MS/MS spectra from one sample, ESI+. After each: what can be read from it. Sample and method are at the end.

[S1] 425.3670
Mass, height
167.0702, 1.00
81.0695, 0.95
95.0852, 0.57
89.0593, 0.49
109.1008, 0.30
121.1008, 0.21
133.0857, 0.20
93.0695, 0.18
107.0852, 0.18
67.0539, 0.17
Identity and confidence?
Ion formula probably C22H50NO6+. The selected precursor is its M+1 isotope peak. (p = 0.57). Observed at 16.5 min.

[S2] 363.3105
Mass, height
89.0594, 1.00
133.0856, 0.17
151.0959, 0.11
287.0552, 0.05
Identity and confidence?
[M+H]+ of C20H42O5; probably 3,6,9,12-Tetraoxatetracosan-1-ol, CCCCCCCCCCCCOCCOCCOCCOCCO or a near isomer. Likely class: Organooxygen compounds. (p = 0.81). Observed at 16.3 min.
Ranked candidates for C20H42O5 [M+H]+: 3,6,9,12-Tetraoxatetracosan-1-ol, CCCCCCCCCCCCOCCOCCOCCOCCO (0.49); 1-[2-[2-[2-(2-hexoxyethoxy)ethoxy]ethoxy]ethoxy]hexane, CCCCCCOCCOCCOCCOCCOCCCCCC (0.10); 1-[2-[2-[2-(2-pentoxyethoxy)ethoxy]ethoxy]ethoxy]heptane, CCCCCCCOCCOCCOCCOCCOCCCCC (0.10); 2-[2-[2-[2-(4-methylundecoxy)ethoxy]ethoxy]ethoxy]ethanol, CCCCCCCC(C)CCCOCCOCCOCCOCCO (0.03); something else (0.28)
Peak formulas, by exact mass: 151.0959 C6H15O4+

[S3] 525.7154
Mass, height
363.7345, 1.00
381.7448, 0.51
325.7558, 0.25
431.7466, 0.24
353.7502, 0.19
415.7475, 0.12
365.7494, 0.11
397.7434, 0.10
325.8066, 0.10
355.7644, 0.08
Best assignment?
Likely inorganic or metal-containing ion. (p = 0.80). Observed at 18.8 min.

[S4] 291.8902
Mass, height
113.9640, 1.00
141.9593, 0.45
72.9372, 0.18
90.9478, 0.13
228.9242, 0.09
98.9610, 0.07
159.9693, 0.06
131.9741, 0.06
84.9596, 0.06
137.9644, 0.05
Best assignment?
Likely inorganic or metal-containing ion. (p = 0.80). Observed at 18.5 min.

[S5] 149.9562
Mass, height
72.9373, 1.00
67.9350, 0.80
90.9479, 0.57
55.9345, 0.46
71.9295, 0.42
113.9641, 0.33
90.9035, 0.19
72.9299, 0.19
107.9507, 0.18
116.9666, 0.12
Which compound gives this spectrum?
Likely inorganic or metal-containing ion. (p = 0.80). Observed at 19.1 min.

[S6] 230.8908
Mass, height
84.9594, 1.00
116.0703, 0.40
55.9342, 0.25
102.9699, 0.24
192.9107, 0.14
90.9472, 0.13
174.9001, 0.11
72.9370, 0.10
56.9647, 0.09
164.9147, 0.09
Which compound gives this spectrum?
Likely inorganic or metal-containing ion. (p = 0.80). Observed at 18.8 min.

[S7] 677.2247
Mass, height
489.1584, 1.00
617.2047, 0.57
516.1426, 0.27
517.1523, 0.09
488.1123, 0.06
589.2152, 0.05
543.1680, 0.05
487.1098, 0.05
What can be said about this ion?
No confident formula. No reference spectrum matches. Observed at 16.4 min.

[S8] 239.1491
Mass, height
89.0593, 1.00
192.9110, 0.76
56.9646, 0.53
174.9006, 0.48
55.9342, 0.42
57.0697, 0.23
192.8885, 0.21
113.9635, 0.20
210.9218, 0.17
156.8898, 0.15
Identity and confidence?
Ion formula probably C10H23O6+. Some main peaks are unassigned, so the spectrum may be mixed. Observed at 18.5 min.

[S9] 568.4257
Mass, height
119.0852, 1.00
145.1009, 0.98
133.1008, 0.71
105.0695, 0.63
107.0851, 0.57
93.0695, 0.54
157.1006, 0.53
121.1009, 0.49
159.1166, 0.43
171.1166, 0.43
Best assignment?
Fragments with one fitting formula: 171.1166 C13H15+, 159.1166 C12H15+, 157.1006 C12H13+, 145.1009 C11H13+, 133.1008 C10H13+, 121.1009 C9H13+, 119.0852 C9H11+, 107.0851 C8H11+, 105.0695 C8H9+, 93.0695 C7H9+. Formula candidates: C38H54N3O+, score 0.18. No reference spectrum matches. Observed at 16.5 min.

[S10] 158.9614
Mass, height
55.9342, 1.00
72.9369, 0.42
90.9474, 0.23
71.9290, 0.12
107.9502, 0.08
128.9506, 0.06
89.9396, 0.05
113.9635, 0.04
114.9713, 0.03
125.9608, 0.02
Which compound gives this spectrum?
Likely inorganic or metal-containing ion. (p = 0.80). Observed at 19.3 min.

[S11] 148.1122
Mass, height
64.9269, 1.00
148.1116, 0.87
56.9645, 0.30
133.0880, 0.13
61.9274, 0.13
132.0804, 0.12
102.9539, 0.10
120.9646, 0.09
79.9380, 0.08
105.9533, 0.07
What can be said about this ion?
Ion formula probably C10H14N+. The call may need more than this one scan. Some main peaks are unassigned, so the spectrum may be mixed. Observed at 18.5 min.

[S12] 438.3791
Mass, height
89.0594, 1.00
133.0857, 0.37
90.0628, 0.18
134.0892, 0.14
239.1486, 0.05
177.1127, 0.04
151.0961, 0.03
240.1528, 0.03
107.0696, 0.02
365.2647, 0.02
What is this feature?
C23H52NO6+; most likely C23H48O6 as [M+NH4]+. No structure assigned. Likely class: Organooxygen compounds. (p = 0.89). Observed at 16.1 min.
Ranked candidates for C23H48O6 [M+NH4]+: 2-[2-[2-[2-(2-tridecoxyethoxy)ethoxy]ethoxy]ethoxy]ethanol, CCCCCCCCCCCCCOCCOCCOCCOCCOCCO (0.10); CCCCCCCCCCCC(C)OCCOCCOCCOCCOCCO (in silico) (0.07); something else (0.83)
Peak formulas, by exact mass: 239.1486 C10H23O6+ loss of C13H29N

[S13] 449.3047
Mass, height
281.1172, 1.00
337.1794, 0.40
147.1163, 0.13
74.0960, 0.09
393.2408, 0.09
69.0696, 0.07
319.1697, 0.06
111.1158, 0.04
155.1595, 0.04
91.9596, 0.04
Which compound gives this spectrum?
Formula candidates: C30H41O3+, score 0.78. Assuming C30H41O3+: assigned ions: 393.2408 C26H33O3+, 337.1794 C22H25O3+, 319.1697 C22H23O2+, 281.1172 C18H17O3+, 147.1163 C11H15+, 111.1158 C8H15+, 69.0696 C5H9+. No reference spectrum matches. Observed at 16.6 min.

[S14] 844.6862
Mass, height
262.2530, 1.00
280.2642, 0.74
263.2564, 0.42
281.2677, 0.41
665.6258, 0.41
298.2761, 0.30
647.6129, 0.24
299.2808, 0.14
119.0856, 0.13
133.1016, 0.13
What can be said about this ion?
Ion formula probably C48H94NO10+. A better scan would help confirm this. Observed at 16.9 min.

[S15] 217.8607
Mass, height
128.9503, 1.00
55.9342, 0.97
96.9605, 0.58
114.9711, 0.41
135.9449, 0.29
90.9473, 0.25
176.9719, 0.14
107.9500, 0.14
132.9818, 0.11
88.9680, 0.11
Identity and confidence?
Likely inorganic or metal-containing ion. (p = 0.80). Observed at 18.7 min.

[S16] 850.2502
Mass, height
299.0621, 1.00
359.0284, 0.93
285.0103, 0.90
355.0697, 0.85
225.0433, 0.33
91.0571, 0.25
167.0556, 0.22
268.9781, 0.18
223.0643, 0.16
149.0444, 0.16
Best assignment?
Likely siloxane background ion. (p = 0.95). Observed at 18.4 min.

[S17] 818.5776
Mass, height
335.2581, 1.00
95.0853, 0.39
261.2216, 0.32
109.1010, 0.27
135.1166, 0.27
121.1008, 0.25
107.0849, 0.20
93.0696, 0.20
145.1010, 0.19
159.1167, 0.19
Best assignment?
Fragments with one fitting formula: 159.1167 C12H15+, 145.1010 C11H13+, 135.1166 C10H15+, 121.1008 C9H13+, 109.1010 C8H13+, 107.0849 C8H11+, 95.0853 C7H11+, 93.0696 C7H9+. No confident formula. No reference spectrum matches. Observed at 17.3 min.

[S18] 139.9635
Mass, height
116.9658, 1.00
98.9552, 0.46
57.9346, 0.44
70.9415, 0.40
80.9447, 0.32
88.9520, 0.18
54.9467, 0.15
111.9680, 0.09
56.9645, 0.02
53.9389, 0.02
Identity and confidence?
Likely inorganic or metal-containing ion. (p = 0.80). Observed at 19.1 min.

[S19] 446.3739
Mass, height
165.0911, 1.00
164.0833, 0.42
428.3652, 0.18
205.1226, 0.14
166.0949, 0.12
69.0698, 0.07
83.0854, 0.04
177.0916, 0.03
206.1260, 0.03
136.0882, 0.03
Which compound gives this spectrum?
Fragments with one fitting formula: 165.0911 C10H13O2+, 69.0698 C5H9+. No confident formula. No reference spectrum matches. Observed at 16.2 min.

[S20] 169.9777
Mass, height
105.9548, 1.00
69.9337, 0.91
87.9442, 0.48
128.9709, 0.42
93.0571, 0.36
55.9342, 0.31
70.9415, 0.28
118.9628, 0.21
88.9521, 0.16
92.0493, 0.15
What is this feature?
Likely inorganic or metal-containing ion. (p = 0.80). Observed at 19.1 min.

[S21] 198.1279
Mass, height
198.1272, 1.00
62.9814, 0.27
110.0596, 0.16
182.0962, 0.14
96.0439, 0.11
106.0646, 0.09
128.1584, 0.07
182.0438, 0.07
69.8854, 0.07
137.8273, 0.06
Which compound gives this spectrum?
Ion formula probably C14H16N+. Observed at 18.3 min.

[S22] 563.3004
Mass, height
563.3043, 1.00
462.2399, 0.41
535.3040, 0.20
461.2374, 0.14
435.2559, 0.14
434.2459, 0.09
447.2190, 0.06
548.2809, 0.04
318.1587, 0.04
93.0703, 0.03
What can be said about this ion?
Mass differences fit CO to 535.3040. Fragments with one fitting formula: 93.0703 C7H9+. No confident formula. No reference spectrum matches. Observed at 16.9 min.

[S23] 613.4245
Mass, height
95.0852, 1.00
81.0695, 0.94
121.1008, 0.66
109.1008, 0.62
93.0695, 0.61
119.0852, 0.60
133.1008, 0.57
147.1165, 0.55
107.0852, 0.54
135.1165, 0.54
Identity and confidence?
Ion formula probably C41H57O4+. (p = 0.72). Observed at 16.8 min.
Peak formulas, by exact mass: 81.0695 C6H9+; 93.0695 C7H9+; 95.0852 C7H11+; 107.0852 C8H11+; 109.1008 C8H13+; 119.0852 C9H11+; 121.1008 C9H13+; 133.1008 C10H13+; 135.1165 C10H15+; 147.1165 C11H15+

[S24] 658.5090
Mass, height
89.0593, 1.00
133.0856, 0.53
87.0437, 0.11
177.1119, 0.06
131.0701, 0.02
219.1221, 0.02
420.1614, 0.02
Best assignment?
C33H72NO11+; most likely C33H68O11 as [M+NH4]+. No structure assigned. Likely class: Organooxygen compounds. (p = 0.78). Observed at 17.9 min.
Ranked candidates for C33H68O11 [M+NH4]+: C13-Alcohol-10-ethoxylate, CCCCCCCCCCCCCOCCOCCOCCOCCOCCOCCOCCOCCOCCOCCO (0.12); CCCCCCCCCCCC(C)OCCOCCOCCOCCOCCOCCOCCOCCOCCOCCO (0.12); CC(C)CCCCCCCCCCOCCOCCOCCOCCOCCOCCOCCOCCOCCOCCO (0.05); something else (0.71)
Peak formulas, by exact mass: 87.0437 C4H7O2+; 89.0593 C4H9O2+; 133.0856 C6H13O3+; 177.1119 C8H17O4+

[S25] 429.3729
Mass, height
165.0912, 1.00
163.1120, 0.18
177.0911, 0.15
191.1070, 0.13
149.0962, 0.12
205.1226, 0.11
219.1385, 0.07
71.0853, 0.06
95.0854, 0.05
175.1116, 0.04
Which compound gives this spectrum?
C29H49O2+; most likely C29H48O2 as [M+H]+. No structure assigned. Likely class: Prenol lipids. (p = 0.71). Observed at 18.4 min.
Ranked candidates for C29H48O2 [M+H]+: C=C(C)CCCC(C)CCCC(C)CCCC1(C)CCc2c(C)c(O)c(C)c(C)c2O1 (0.30); C=C(C)C(CCC(C)CCCC(C)C)CCC1(C)CCc2c(C)c(O)c(C)c(C)c2O1 (0.03); something else (0.67)
Peak formulas, by exact mass: 71.0853 C5H11+; 95.0854 C7H11+; 149.0962 C10H13O+; 163.1120 C11H15O+; 165.0912 C10H13O2+; 175.1116 C12H15O+; 177.0911 C11H13O2+; 191.1070 C12H15O2+; 205.1226 C13H17O2+

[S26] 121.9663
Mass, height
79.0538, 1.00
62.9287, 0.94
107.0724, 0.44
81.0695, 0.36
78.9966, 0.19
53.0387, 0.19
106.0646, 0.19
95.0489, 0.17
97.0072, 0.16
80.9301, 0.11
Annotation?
No confident formula. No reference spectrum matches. Observed at 18.6 min.

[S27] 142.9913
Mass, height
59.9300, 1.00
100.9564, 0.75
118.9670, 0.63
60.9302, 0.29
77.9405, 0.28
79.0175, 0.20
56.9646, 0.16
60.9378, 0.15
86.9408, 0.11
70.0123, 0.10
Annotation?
Likely inorganic or metal-containing ion. (p = 0.80). Observed at 18.5 min.

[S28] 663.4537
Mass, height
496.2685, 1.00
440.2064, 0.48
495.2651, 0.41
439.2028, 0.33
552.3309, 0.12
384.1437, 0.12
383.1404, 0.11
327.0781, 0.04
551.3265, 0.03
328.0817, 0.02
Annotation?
[M+H]+ of C42H63O4P; best candidate, uncertain: Tris(2,4-di-tert-butylphenyl)phosphate, CC(C)(C)c1ccc(OP(=O)(Oc2ccc(C(C)(C)C)cc2C(C)(C)C)Oc2ccc(C(C)(C)C)cc2C(C)(C)C)c(C(C)(C)C)c1. Some main peaks are unassigned, so the spectrum may be mixed. Observed at 17.9 min.

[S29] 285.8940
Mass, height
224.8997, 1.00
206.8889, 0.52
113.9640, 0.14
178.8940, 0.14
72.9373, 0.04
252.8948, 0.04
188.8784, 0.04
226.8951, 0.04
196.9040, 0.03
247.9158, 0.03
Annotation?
Likely inorganic or metal-containing ion. (p = 0.80). Observed at 18.7 min.

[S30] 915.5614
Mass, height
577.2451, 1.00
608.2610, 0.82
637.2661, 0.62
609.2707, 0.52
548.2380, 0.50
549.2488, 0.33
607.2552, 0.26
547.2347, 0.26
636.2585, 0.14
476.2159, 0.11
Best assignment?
Ion formula probably C56H75N4O7+. (p = 0.52). Observed at 17.5 min.
Peak formulas, by exact mass: 476.2159 C27H30N3O5+; 548.2380 C30H34N3O7+; 549.2488 C33H33N4O4+; 577.2451 C34H33N4O5+; 607.2552 C35H35N4O6+; 608.2610 C37H38NO7+; 609.2707 C35H37N4O6+; 636.2585 C36H36N4O7+•; 637.2661 C36H37N4O7+

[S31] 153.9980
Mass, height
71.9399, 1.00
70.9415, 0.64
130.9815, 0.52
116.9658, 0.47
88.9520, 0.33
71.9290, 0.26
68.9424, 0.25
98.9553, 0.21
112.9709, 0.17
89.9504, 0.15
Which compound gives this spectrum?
Likely inorganic or metal-containing ion. (p = 0.80). Observed at 18.7 min.

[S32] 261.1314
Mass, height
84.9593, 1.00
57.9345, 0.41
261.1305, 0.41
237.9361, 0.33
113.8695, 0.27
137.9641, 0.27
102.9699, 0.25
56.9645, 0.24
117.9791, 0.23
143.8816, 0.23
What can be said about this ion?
No confident formula. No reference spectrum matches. Observed at 18.5 min.

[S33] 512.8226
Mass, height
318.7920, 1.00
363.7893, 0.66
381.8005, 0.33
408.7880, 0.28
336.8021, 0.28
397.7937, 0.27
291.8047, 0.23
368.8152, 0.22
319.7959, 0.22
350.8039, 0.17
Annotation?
Likely inorganic or metal-containing ion. (p = 0.80). Observed at 18.7 min.

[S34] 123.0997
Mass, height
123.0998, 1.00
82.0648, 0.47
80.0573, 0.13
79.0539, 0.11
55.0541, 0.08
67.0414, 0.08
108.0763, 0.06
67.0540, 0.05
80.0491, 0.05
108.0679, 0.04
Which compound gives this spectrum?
No confident formula. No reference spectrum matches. Observed at 17.0 min.

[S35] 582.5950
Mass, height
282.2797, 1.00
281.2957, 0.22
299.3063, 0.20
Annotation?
Ion formula probably C36H76N3O2+. Observed at 16.6 min.

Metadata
Organism: Piper arboreum
Sample metadata: method: Orbitrap ID-X, LC-MS/MS
Dataset: MZmine-GNPS FBMN-IIMN Workshop Prague 2021 Raw and Processeed Data
